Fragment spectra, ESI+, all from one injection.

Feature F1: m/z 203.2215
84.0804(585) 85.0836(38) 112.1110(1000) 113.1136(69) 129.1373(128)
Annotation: [M+H]+ of C10H26N4, probably Spermine, NCCCNCCCCNCCCN. Some main peaks are unassigned, so the spectrum may be mixed. It comes off at 14 s.

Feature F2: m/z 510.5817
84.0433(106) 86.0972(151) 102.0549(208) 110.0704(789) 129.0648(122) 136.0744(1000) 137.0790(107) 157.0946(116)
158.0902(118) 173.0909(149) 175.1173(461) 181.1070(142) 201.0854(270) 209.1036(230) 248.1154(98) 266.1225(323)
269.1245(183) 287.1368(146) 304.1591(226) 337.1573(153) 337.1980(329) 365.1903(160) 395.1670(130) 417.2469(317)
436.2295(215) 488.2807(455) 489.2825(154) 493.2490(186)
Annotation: By mass alone: 173.0909 C7H13N2O3+, 129.0648 C5H9N2O2+, 110.0704 C5H8N3+, 102.0549 C4H8NO2+, 84.0433 C4H6NO+. Often a marker: 110.0704 (histidine immonium); isomers are possible. It comes off at 164 s.

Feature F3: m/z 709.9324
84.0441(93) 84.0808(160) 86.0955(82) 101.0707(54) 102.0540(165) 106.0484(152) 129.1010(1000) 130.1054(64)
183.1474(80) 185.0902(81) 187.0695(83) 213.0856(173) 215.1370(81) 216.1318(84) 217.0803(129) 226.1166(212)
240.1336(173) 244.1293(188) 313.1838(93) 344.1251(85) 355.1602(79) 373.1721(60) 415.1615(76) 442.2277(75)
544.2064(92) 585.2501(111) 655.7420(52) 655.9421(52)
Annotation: By mass alone: 102.0540 C4H8NO2+, 101.0707 C4H9N2O+, 86.0955 C5H12N+, 84.0808 C5H10N+, 84.0441 C4H6NO+. Often a marker: 84.0808 (lysine or pipecolate immonium); isomers are possible. It comes off at 176 s.

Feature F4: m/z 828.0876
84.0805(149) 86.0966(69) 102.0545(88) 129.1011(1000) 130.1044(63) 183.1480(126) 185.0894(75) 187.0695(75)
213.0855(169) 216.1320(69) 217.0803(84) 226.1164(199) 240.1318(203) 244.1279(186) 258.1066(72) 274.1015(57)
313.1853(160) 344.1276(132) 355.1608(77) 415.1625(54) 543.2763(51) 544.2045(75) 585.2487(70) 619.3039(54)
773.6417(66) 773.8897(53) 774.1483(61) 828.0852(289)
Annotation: By mass alone: 129.1011 C6H13N2O+, 102.0545 C4H8NO2+, 84.0805 C5H10N+. It comes off at 176 s.

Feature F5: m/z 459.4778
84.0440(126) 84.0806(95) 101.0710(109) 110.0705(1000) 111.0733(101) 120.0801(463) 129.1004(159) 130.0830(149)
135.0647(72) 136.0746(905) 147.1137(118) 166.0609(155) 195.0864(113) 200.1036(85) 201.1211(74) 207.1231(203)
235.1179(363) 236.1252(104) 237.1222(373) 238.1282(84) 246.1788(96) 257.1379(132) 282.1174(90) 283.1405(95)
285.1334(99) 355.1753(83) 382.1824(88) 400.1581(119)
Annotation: By mass alone: 136.0746 C8H10NO+, 120.0801 C8H10N+, 110.0705 C5H8N3+, 84.0806 C5H10N+, 84.0440 C4H6NO+. Often a marker: 136.0746 (tyrosine immonium), 120.0801 (phenylalanine immonium), 110.0705 (histidine immonium); isomers are possible. It comes off at 198 s.

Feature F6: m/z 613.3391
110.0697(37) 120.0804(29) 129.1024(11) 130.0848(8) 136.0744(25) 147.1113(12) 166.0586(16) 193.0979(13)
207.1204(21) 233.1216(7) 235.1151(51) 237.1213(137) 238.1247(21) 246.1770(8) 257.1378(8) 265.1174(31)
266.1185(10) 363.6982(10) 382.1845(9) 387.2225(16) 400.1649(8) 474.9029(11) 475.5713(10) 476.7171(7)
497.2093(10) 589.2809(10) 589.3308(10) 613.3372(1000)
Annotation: By mass alone: 147.1113 C6H15N2O2+, 120.0804 C8H10N+. Often a marker: 120.0804 (phenylalanine immonium); isomers are possible. It comes off at 198 s.

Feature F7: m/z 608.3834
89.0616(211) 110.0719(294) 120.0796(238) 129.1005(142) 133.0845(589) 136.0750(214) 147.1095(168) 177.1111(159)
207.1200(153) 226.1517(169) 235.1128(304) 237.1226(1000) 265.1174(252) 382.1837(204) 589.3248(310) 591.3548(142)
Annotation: Ion formula probably C26H58NO14+. It comes off at 199 s.

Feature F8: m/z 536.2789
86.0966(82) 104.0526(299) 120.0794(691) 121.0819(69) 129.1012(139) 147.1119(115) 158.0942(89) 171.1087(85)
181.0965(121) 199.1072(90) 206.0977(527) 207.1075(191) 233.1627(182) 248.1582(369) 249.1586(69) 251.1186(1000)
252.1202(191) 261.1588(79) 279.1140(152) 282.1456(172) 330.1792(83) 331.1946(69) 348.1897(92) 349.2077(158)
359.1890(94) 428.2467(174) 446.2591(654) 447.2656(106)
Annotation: By mass alone: 147.1119 C6H15N2O2+, 129.1012 C6H13N2O+, 120.0794 C8H10N+. Often a marker: 120.0794 (phenylalanine immonium); isomers are possible. It comes off at 221 s.

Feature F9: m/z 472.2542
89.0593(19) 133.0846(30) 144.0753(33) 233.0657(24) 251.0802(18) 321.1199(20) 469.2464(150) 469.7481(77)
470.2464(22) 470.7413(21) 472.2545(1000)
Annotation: By mass alone: 144.0753 C5H10N3O2+, 89.0593 C4H9O2+. It comes off at 224 s.

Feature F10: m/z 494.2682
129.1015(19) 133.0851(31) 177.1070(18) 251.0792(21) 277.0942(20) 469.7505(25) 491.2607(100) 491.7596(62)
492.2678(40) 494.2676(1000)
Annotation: By mass alone: 129.1015 C6H13N2O+. It comes off at 226 s.

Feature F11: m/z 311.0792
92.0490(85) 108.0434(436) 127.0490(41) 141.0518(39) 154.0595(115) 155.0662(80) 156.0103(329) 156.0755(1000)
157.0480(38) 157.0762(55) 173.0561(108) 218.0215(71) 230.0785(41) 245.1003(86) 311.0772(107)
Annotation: [M+H]+ of C12H14N4O4S, probably Sulfadimethoxine, COc1cc(NS(=O)(=O)c2ccc(N)cc2)nc(OC)n1. Likely class: Benzene and substituted derivatives. It comes off at 228 s.
Possible structures for C12H14N4O4S [M+H]+ (probability): Sulfadimethoxine, COc1cc(NS(=O)(=O)c2ccc(N)cc2)nc(OC)n1 0.79 | sulphamoprine, COc1cc(OC)nc(NS(=O)(=O)c2ccc(N)cc2)n1 0.09 | Sulfadoxine, COc1ncnc(NS(=O)(=O)c2ccc(N)cc2)c1OC 0.05 | other 0.07
Peaks: m/z 92.0490 C6H6N+ | m/z 108.0434 C6H6NO+ | m/z 127.0490 C5H7N2O2+ | m/z 154.0595 C6H8N3O2+ | m/z 156.0103 C6H6NO2S+ | m/z 156.0755 C6H10N3O2+ | m/z 218.0215 C6H8N3O4S+ (loss of C6H7N) | m/z 311.0772 C12H15N4O4S+ (precursor)

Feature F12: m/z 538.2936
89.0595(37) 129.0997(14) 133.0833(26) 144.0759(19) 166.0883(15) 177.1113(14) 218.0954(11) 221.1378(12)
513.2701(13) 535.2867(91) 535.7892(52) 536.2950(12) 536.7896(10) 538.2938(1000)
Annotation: By mass alone: 144.0759 C5H10N3O2+, 89.0595 C4H9O2+. Often a marker: 89.0595 (polyethylene glycol unit); isomers are possible. It comes off at 231 s.

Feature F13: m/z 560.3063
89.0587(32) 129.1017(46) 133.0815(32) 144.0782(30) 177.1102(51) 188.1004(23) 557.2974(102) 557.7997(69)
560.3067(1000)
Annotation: By mass alone: 129.1017 C6H13N2O+, 89.0587 C4H9O2+. Often a marker: 89.0587 (polyethylene glycol unit); isomers are possible. It comes off at 235 s.

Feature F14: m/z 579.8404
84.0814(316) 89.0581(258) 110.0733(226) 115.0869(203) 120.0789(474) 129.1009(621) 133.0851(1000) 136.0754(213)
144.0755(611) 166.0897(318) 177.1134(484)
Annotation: By mass alone: 144.0755 C5H10N3O2+, 136.0754 C8H10NO+. Often a marker: 136.0754 (tyrosine immonium); isomers are possible. It comes off at 237 s.

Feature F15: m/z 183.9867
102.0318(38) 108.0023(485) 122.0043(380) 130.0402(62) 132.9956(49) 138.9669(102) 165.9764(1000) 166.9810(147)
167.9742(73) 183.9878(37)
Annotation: Tentatively 2-hydroxysulfanyl-1,3-benzothiazole, OSc1nc2ccccc2s1 (C7H5NOS2, [M+H]+). It comes off at 237 s.
Possible structures for C7H5NOS2 [M+H]+ (probability): 2-hydroxysulfanyl-1,3-benzothiazole, OSc1nc2ccccc2s1 0.60 | other 0.40
Peaks: m/z 108.0023 C6H4S+• | m/z 122.0043 C6H4NS+ (loss of CH2OS) | m/z 165.9764 C7H4NS2+ (loss of H2O) | m/z 183.9878 C7H6NOS2+ (precursor)

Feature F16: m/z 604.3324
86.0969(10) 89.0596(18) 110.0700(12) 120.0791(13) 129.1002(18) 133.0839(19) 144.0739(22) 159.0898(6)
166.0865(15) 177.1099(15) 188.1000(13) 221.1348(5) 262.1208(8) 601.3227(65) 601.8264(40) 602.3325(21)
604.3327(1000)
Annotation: By mass alone: 159.0898 C10H11N2+, 110.0700 C5H8N3+, 89.0596 C4H9O2+. Often a marker: 110.0700 (histidine immonium), 89.0596 (polyethylene glycol unit); isomers are possible. It comes off at 238 s.

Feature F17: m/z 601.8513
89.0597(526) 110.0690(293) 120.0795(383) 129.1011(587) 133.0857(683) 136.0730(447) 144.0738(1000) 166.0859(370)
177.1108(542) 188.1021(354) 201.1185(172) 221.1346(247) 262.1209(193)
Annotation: By mass alone: 129.1011 C6H13N2O+, 120.0795 C8H10N+, 89.0597 C4H9O2+. Often a marker: 120.0795 (phenylalanine immonium), 89.0597 (polyethylene glycol unit); isomers are possible. It comes off at 238 s.

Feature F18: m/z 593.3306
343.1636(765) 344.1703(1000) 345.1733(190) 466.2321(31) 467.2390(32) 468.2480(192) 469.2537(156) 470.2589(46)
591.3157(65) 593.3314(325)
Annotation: Ion C33H45N4O6+, likely [M+H]+ of C33H44N4O6; structure open. Likely class: Tetrapyrroles and derivatives. It comes off at 242 s.
Possible structures for C33H44N4O6 [M+H]+ (probability): CCC1=C(C)C(Cc2[nH]c(C=C3N=C(CC4NC(=O)C(C)C4CC)C(C)=C3CCC(=O)O)c(CCC(=O)O)c2C)NC1=O (in silico) 0.16 | other 0.84
Peaks: m/z 343.1636 C19H23N2O4+ | m/z 344.1703 C19H24N2O4+• | m/z 468.2480 C31H34NO3+ | m/z 593.3314 C33H45N4O6+ (precursor)

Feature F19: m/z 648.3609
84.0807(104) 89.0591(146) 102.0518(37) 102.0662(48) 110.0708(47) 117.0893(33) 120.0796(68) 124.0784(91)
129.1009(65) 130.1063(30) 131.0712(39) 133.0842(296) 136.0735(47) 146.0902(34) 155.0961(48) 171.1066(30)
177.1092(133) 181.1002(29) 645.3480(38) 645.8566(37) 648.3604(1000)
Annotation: By mass alone: 120.0796 C8H10N+, 89.0591 C4H9O2+, 84.0807 C5H10N+. Often a marker: 120.0796 (phenylalanine immonium), 89.0591 (polyethylene glycol unit), 84.0807 (lysine or pipecolate immonium); isomers are possible. It comes off at 243 s.

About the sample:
Organism or sample type: Homo sapiens
Instrument: impact
Clinical group: inflammatory bowel disease
Material: intestinal biopsy
Repository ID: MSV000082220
